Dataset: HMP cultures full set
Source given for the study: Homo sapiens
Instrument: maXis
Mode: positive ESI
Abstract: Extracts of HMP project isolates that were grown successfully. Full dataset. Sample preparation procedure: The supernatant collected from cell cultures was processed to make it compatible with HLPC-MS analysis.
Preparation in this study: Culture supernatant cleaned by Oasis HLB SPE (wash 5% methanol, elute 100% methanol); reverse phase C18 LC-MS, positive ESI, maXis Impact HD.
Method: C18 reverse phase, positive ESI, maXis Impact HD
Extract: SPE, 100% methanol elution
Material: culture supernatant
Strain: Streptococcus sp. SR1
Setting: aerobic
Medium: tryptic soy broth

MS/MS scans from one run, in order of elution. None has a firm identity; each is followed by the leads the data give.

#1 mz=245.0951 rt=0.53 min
TALL: 181.0968 [C9H13N2O2+ (loss of CH4OS)]
MEDIUM: 125.0703 [C6H9N2O+] / 182.1001 / 245.0944 [C10H17N2O3S+ precursor]
SHORT: 153.0645 / 153.1018 / 227.0831
Result: Tentatively Cyclo(L-Pro-OMet), C[S+]([O-])CCC1NC(=O)C2CCCN2C1=O or a related isomer (C10H16N2O3S, [M+H]+). Likely class: Carboxylic acids and derivatives.
Chance of each structure for C10H16N2O3S [M+H]+: 0.63 Cyclo(L-Pro-OMet), C[S+]([O-])CCC1NC(=O)C2CCCN2C1=O; 0.37 not listed

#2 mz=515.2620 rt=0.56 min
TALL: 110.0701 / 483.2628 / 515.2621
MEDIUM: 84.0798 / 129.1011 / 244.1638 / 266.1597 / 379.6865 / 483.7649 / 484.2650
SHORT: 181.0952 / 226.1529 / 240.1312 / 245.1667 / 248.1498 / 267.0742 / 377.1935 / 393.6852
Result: Low-mass fragments fit 84.0798 C5H10N+. Often a marker: 84.0798 (lysine or pipecolate immonium); isomers are possible.

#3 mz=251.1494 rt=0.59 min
TALL: 110.0701 [C5H8N3+] / 251.1493 [C12H19N4O2+ precursor]
MEDIUM: 86.0960 [C5H12N+] / 166.0606 [C7H8N3O2+ (loss of C5H11N)] / 178.1330 [C10H16N3+ (loss of C2H3NO2)] / 195.1112 [C10H15N2O2+ (loss of C2H4N2)] / 223.1529
SHORT: 82.0521 / 83.0573 / 84.0429 / 84.0798 [C5H10N+] / 129.0975 / 146.0598 [C9H8NO+] / 157.1344 / 163.0852 [C9H11N2O+ (loss of C3H8N2O)] / 167.1169 [C9H15N2O+ (loss of C3H4N2O)] / 234.1221 [C12H16N3O2+ (loss of NH3)] / 235.1181 [C11H15N4O2+ (loss of CH4)]
Result: Tentatively Cyclo(histidyl-leucyl), CC(C)CC1NC(=O)C(Cc2cnc[nH]2)NC1=O or a related isomer (C12H18N4O2, [M+H]+). Likely class: Carboxylic acids and derivatives.
Chance of each structure for C12H18N4O2 [M+H]+: 0.43 Cyclo(histidyl-leucyl), CC(C)CC1NC(=O)C(Cc2cnc[nH]2)NC1=O; 0.57 not listed

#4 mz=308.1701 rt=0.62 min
TALL: 159.0903 [C10H11N2+] / 195.1111 / 308.1700 [C14H22N5O3+ precursor]
MEDIUM: 84.0797 [C5H10N+] / 86.0948 / 110.0688 / 125.0701 [C6H9N2O+] / 129.1009 [C6H13N2O+] / 130.0637 [C9H8N+] / 132.0794 [C9H10N+] / 136.0736 [C6H8N4+•] / 157.0957 [C7H13N2O2+] / 160.0939 / 167.1165 [C9H15N2O+] / 233.1283 [C13H17N2O2+ (loss of CH5N3O)] / 267.1505 / 272.1682 / 289.1178
Result: C14H22N5O3+; most likely C14H21N5O3 as [M+H]+. No structure assigned. This scan alone may not settle the call.

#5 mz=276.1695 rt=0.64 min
TALL: 116.0691 [C5H10NO2+] / 136.0744 [C8H10NO+]
MEDIUM: 91.0529 [C7H7+] / 119.0476 / 120.0791 / 259.1433 [C15H19N2O2+ (loss of NH3)] / 276.1695 [C15H22N3O2+ precursor]
SHORT: 84.0802 / 114.0538 / 118.0642 / 121.0628 / 146.0576 / 147.0432 / 175.0857 [C10H11N2O+] / 186.1277 / 231.1490 / 260.1447 / 262.1055
Result: C15H22N3O2+; most likely C15H21N3O2 as [M+H]+. No structure assigned. Likely class: Carboxylic acids and derivatives.
Chance of each structure for C15H21N3O2 [M+H]+: 0.22 3-(4-aminobutyl)-6-benzylpiperazine-2,5-dione, NCCCCC1NC(=O)C(Cc2ccccc2)NC1=O; 0.06 CC(C)C1(C)N=C(C(N)Cc2ccc(O)cc2)NC1=O; 0.72 not listed

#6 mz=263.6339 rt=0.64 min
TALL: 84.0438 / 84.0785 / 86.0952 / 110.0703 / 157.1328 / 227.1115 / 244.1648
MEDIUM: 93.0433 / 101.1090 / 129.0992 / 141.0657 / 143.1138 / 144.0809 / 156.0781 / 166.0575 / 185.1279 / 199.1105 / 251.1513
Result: No annotation.

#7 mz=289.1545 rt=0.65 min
TALL: 84.0802 [C5H10N+] / 86.0960 [C5H12N+] / 105.0682 / 244.1643 / 256.1659 / 289.1521 [C16H21N2O3+ precursor]
MEDIUM: 84.0429 [C4H6NO+] / 110.0694 / 116.0708 [C5H10NO2+] / 120.0796 / 127.0869 [C6H11N2O+] / 129.1002 / 130.0486 [C5H8NO3+] / 136.0744 [C8H10NO+] / 147.1098 / 180.1016 [C10H14NO2+] / 185.1632 / 226.1555
Result: Ion formula probably C16H21N2O3+.
Chance of each structure for C16H20N2O3 [M+H]+: 0.17 Cc1cc(=O)oc2cc(NC(=O)C(N)CC(C)C)ccc12; 0.83 not listed

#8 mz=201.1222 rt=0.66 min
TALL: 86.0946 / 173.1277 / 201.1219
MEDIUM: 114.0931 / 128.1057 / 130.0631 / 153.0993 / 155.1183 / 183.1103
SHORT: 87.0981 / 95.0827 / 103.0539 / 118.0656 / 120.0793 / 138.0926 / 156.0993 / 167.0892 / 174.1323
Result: Ion formula C9H17N2O3+; adduct and structure open. This scan alone may not settle the call.

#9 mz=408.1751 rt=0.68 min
TALL: 245.1116 [C10H17N2O5+] / 408.1740 [C19H26N3O7+ precursor]
MEDIUM: 136.0744 [C8H10NO+] / 148.0600 [C5H10NO4+] / 233.1261 [C13H17N2O2+] / 246.1148 / 261.1219 [C14H17N2O3+]
SHORT: 84.0799 / 91.0529 / 110.0703 [C5H8N3+] / 119.0475 / 120.0790 / 137.0780 / 147.0427 / 227.1017 / 247.1164 / 249.1556 / 391.1496
Result: [M+H]+ of C19H25N3O7; probably Tyr-Pro-Glu, NC(Cc1ccc(O)cc1)C(=O)N1CCCC1C(=O)NC(CCC(=O)O)C(=O)O or a near isomer. Likely class: Polypeptides.
Chance of each structure for C19H25N3O7 [M+H]+: 0.76 Tyr-Pro-Glu, NC(Cc1ccc(O)cc1)C(=O)N1CCCC1C(=O)NC(CCC(=O)O)C(=O)O; 0.24 not listed

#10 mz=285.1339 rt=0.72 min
TALL: 110.0708 [C5H8N3+] / 285.1336 [C15H17N4O2+ precursor]
MEDIUM: 120.0798 / 129.1014 / 166.0600 [C7H8N3O2+] / 212.1173 [C13H14N3+ (loss of C2H3NO2)] / 257.1386 [C14H17N4O+ (loss of CO)]
SHORT: 82.0519 / 83.0591 [C4H7N2+] / 84.0798 [C5H10N+] / 86.0945 / 93.0426 / 111.0729 / 116.0697 [C5H10NO2+] / 130.0650 [C9H8N+] / 173.0924 / 258.1410 / 268.1099
Result: Tentatively CYCLO(-HIS-PHE), O=C1NC(Cc2cnc[nH]2)C(=O)NC1Cc1ccccc1 or a related isomer (C15H16N4O2, [M+H]+). Likely class: Carboxylic acids and derivatives.
Chance of each structure for C15H16N4O2 [M+H]+: 0.62 CYCLO(-HIS-PHE), O=C1NC(Cc2cnc[nH]2)C(=O)NC1Cc1ccccc1; 0.38 not listed

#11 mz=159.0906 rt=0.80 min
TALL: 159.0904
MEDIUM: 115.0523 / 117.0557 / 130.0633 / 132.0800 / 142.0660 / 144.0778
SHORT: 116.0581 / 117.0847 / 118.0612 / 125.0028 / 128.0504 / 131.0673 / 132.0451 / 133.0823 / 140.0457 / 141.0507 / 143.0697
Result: Ion formula C10H11N2+; adduct and structure open. This scan alone may not settle the call.

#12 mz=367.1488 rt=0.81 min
TALL: 130.0647 [C9H8N+] / 144.0798 [C10H10N+] / 146.0588 [C9H8NO+] / 188.0693 [C11H10NO2+] / 229.0971 [C13H13N2O2+] / 276.1213 [C15H18NO4+ (loss of C2H5NO3)] / 332.1134 [C17H18NO6+ (loss of H2O + NH3)] / 349.1380 [C17H21N2O6+ (loss of H2O)]
MEDIUM: 118.0639 [C8H8N+] / 132.0798 [C9H10N+] / 143.0713 [C10H9N+•] / 156.0791 [C11H10N+] / 168.0789 [C9H12O3+•] / 170.0593 [C11H8NO+] / 218.0654 [C8H12NO6+] / 258.1148 / 331.1294 [C17H19N2O5+ (loss of 2 H2O)] / 350.1440
Result: [M+H]+ of C17H22N2O7; probably 1-beta-D-Glucopyranosyl-L-tryptophan, NC(Cc1cn(C2OC(CO)C(O)C(O)C2O)c2ccccc12)C(=O)O or a near isomer.
Chance of each structure for C17H22N2O7 [M+H]+: 0.30 Tryptophan 2-C-mannoside, NC(Cc1c(C2OC(CO)C(O)C(O)C2O)[nH]c2ccccc12)C(=O)O; 0.22 1-beta-D-Glucopyranosyl-L-tryptophan, NC(Cc1cn(C2OC(CO)C(O)C(O)C2O)c2ccccc12)C(=O)O; 0.03 O=C(O)C1Cc2c([nH]c3ccccc23)C(C(O)C(O)C(O)C(O)CO)N1; 0.45 not listed

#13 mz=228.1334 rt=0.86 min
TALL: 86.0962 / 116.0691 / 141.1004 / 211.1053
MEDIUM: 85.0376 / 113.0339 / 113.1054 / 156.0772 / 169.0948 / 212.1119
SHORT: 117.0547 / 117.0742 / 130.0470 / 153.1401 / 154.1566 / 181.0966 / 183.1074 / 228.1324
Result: Ion formula C10H18N3O3+; adduct and structure open. This scan alone may not settle the call.

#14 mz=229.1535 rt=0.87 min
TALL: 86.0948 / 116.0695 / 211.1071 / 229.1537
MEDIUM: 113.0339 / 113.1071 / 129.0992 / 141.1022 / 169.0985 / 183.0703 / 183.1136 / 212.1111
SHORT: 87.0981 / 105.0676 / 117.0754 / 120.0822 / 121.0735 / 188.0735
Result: Ion formula C11H21N2O3+; adduct and structure open. This scan alone may not settle the call.

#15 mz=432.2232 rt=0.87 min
TALL: 146.0585 / 188.0692 [C11H10NO2+] / 205.0961 [C11H13N2O2+]
MEDIUM: 86.0952 [C5H12N+] / 118.0637 [C8H8N+] / 132.0794 [C9H10N+] / 143.0708 [C7H11O3+] / 144.0792 [C10H10N+] / 159.0893 / 189.0723
SHORT: 110.0697 / 115.0528 / 130.0668 / 147.0607 / 206.0946 [C15H12N+] / 211.1099 / 228.1317 / 229.1519
Result: Tentatively CC(C)CC(NC(=O)C(N)CC(N)=O)C(=O)NC(Cc1c[nH]c2ccccc12)C(=O)O or a related isomer (C21H29N5O5, [M+H]+). Likely class: Polypeptides.
Chance of each structure for C21H29N5O5 [M+H]+: 0.23 CC(C)CC(NC(=O)C(N)CC(N)=O)C(=O)NC(Cc1c[nH]c2ccccc12)C(=O)O; 0.07 CCC(C)C(NC(=O)C(N)CC(N)=O)C(=O)NC(Cc1c[nH]c2ccccc12)C(=O)O; 0.70 not listed

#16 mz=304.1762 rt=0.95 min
TALL: 245.1279 [C14H17N2O2+ (loss of CH5N3)] / 304.1767 [C15H22N5O2+ precursor]
MEDIUM: 86.0957 [C5H12N+] / 91.0526 / 98.0589 [C5H8NO+] / 110.0704 [C5H8N3+] / 120.0790 / 136.0617 [C5H6N5+] / 150.0749 / 172.1111 [C12H14N+] / 175.0869 [C10H11N2O+] / 200.1066 [C13H14NO+] / 217.1336 [C13H17N2O+ (loss of C2H5N3O)] / 287.1488 [C15H19N4O2+ (loss of NH3)]
SHORT: 84.0796 [C5H10N+] / 129.1034 / 154.0758 / 199.1833
Result: Tentatively N=C(N)NCCCC1NC(=O)C(Cc2ccccc2)NC1=O or a related isomer (C15H21N5O2, [M+H]+). This scan alone may not settle the call.
Chance of each structure for C15H21N5O2 [M+H]+: 0.57 N=C(N)NCCCC1NC(=O)C(Cc2ccccc2)NC1=O; 0.43 not listed

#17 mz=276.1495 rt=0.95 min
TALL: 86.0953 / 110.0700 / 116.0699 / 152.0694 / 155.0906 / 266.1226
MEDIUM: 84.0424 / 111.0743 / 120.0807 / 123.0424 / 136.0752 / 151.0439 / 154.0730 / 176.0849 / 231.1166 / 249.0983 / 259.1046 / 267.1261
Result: Low-mass fragments fit 86.0953 C5H12N+. Often a marker: 86.0953 (leucine or isoleucine immonium); isomers are possible.

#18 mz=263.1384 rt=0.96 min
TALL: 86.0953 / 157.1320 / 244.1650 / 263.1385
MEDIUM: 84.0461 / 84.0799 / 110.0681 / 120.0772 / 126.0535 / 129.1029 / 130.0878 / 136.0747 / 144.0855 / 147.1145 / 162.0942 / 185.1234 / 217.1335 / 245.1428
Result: Ion formula probably C14H19N2O3+. This scan alone may not settle the call.

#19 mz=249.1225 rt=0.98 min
TALL: 120.0800
MEDIUM: 84.0799 [C5H10N+] / 86.0970 [C5H12N+] / 102.0528 / 103.0554 / 110.0738 / 112.0886 / 121.0820 / 130.0671 / 146.0962 [C10H12N+] / 147.0489 / 156.0764 / 193.1297 / 199.1804 / 207.1328 / 223.1572 / 233.0976 / 249.1207 [C13H17N2O3+ precursor]
Result: C13H17N2O3+; most likely C13H16N2O3 as [M+H]+. No structure assigned. Likely class: Carboxylic acids and derivatives.

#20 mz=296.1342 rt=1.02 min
TALL: 86.0954 [C5H12N+] / 164.0919
MEDIUM: 110.0701 [C5H8N3+] / 116.0700 [C5H10NO2+] / 120.0794 / 136.0736 / 165.0540 [C9H9O3+] / 165.0926 / 182.0806 [C9H12NO3+] / 226.1125 / 296.1332 [C12H18N5O4+ precursor]
SHORT: 84.0796 / 121.0522 / 121.0825 / 129.0684 / 130.0647 / 156.0706 / 235.1171
Result: Tentatively n6-ethyladenosine, CCNc1ncnc2c1ncn2C1OC(CO)C(O)C1O or a related isomer (C12H17N5O4, [M+H]+). Likely class: Purine nucleosides.
Chance of each structure for C12H17N5O4 [M+H]+: 0.21 N6,N6-Dimethyladenosine, CN(C)c1ncnc2c1ncn2C1OC(CO)C(O)C1O; 0.04 n6-ethyladenosine, CCNc1ncnc2c1ncn2C1OC(CO)C(O)C1O; 0.75 not listed

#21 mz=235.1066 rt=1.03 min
TALL: 120.0800 / 207.1119 [C11H15N2O2+ (loss of CO)] / 235.1069 [C12H15N2O3+ precursor]
MEDIUM: 121.0822 / 144.0790 / 162.0901 [C10H12NO+ (loss of C2H3NO2)] / 189.1016 [C11H13N2O+ (loss of CH2O2)] / 208.1145
SHORT: 87.0540 / 91.0534 [C7H7+] / 103.0503 / 113.0314 / 114.0409 / 119.0745 / 160.0762 / 187.0835 / 205.0932 / 217.0966
Result: Tentatively CYCLO(-PHE-SER), O=C1NC(Cc2ccccc2)C(=O)NC1CO or a related isomer (C12H14N2O3, [M+H]+). Likely class: Carboxylic acids and derivatives.
Chance of each structure: 0.61 CYCLO(-PHE-SER), O=C1NC(Cc2ccccc2)C(=O)NC1CO as [M+H]+; 0.06 Ser-phe, NC(CO)C(=O)NC(Cc1ccccc1)C(=O)O as [M+H-H2O]+; 0.33 not listed

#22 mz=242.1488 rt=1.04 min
TALL: 86.0956 [C5H12N+] / 197.1276 [C10H17N2O2+ (loss of CH3NO)] / 225.1222 [C11H17N2O3+ (loss of NH3)]
MEDIUM: 84.0444 [C4H6NO+] / 129.0642 / 198.1305 / 226.1270 / 242.1490 [C11H20N3O3+ precursor]
SHORT: 84.0809 / 110.0698 / 116.0694 / 121.0624 / 135.0688 / 152.0246 / 195.1117 / 199.1347 / 215.0719 / 227.1278
Result: Tentatively CC(C)CC1NC(=O)C(CCC(N)=O)NC1=O or a related isomer (C11H19N3O3, [M+H]+). Likely class: Carboxylic acids and derivatives.
Chance of each structure for C11H19N3O3 [M+H]+: 0.62 CC(C)CC1NC(=O)C(CCC(N)=O)NC1=O; 0.03 3-(5-butan-2-yl-3,6-dioxopiperazin-2-yl)propanamide, CCC(C)C1NC(=O)C(CCC(N)=O)NC1=O (in silico); 0.35 not listed

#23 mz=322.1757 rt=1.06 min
TALL: 120.0799 / 219.1484 [C13H19N2O+] / 223.1069 [C11H15N2O3+ (loss of C5H9NO)]
MEDIUM: 121.0821 / 247.1437 [C14H19N2O2+ (loss of C2H5NO2)]
SHORT: 84.0435 / 86.0961 / 110.0689 / 195.1093 / 220.1547 / 224.1068 / 248.1446 / 293.0921 / 322.1787 [C16H24N3O4+ precursor]
Result: [M+H]+ of C16H23N3O4; probably Val-Phe-Gly, CC(C)C(N)C(=O)NC(Cc1ccccc1)C(=O)NCC(=O)O or a near isomer. Likely class: Polypeptides.
Chance of each structure for C16H23N3O4 [M+H]+: 0.79 Val-Phe-Gly, CC(C)C(N)C(=O)NC(Cc1ccccc1)C(=O)NCC(=O)O; 0.21 not listed

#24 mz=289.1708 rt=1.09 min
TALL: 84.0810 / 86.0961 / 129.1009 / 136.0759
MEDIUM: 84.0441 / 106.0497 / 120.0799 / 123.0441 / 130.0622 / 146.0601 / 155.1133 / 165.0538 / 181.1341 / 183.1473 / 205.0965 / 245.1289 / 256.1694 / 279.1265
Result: Low-mass fragments fit 86.0961 C5H12N+, 84.0810 C5H10N+, 84.0441 C4H6NO+. Often a marker: 86.0961 (leucine or isoleucine immonium), 84.0810 (lysine or pipecolate immonium), 84.0441 (glutamate or glutamine fragment); isomers are possible.

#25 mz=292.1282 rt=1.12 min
TALL: 146.0586 [C9H8NO+] / 188.0700 [C11H10NO2+] / 205.0963 [C11H13N2O2+ (loss of C3H5NO2)] / 292.1278 [C14H18N3O4+ precursor]
MEDIUM: 115.0503 [C4H7N2O2+] / 118.0639 [C8H8N+] / 130.0631 / 132.0796 [C9H10N+] / 136.0750 [C8H10NO+] / 143.0734 / 144.0792 [C10H10N+] / 159.0901 [C10H11N2+] / 170.0590 [C11H8NO+] / 189.0732 / 206.0993 / 246.1220 [C13H16N3O2+ (loss of CH2O2)]
SHORT: 245.0935 / 280.1151
Result: [M+H]+ of C14H17N3O4; probably NC(CO)C(=O)NC(Cc1c[nH]c2ccccc12)C(=O)O or a near isomer. Likely class: Carboxylic acids and derivatives.
Chance of each structure for C14H17N3O4 [M+H]+: 0.74 NC(CO)C(=O)NC(Cc1c[nH]c2ccccc12)C(=O)O; 0.04 NC(COC(=O)C(N)Cc1c[nH]c2ccccc12)C(=O)O; 0.22 not listed
